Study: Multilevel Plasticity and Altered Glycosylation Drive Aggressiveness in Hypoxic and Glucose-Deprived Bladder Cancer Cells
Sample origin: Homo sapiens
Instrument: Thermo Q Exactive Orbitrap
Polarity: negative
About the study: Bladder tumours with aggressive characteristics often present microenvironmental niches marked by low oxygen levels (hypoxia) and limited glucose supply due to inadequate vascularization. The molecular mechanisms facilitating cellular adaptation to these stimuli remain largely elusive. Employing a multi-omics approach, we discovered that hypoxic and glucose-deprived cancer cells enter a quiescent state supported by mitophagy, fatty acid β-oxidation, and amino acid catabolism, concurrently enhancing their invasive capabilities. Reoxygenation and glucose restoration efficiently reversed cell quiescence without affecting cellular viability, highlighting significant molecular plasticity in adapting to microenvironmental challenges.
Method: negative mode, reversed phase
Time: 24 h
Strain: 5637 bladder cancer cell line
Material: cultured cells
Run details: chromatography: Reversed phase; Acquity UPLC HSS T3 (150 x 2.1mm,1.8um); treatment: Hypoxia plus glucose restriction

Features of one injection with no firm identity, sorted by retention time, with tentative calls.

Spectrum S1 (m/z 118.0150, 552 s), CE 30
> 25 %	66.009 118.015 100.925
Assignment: Composition C3H4NO4-; not identified further. This scan alone may not settle the call. The spectrum may be mixed.

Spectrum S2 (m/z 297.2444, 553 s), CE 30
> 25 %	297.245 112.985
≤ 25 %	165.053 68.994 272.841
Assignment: Best ion formula, uncertain: C18H33O3-. This scan alone may not settle the call.

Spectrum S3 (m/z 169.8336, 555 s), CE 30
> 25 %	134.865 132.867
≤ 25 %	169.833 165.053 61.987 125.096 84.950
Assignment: Likely inorganic or metal-containing ion. Estimated probability 0.80.
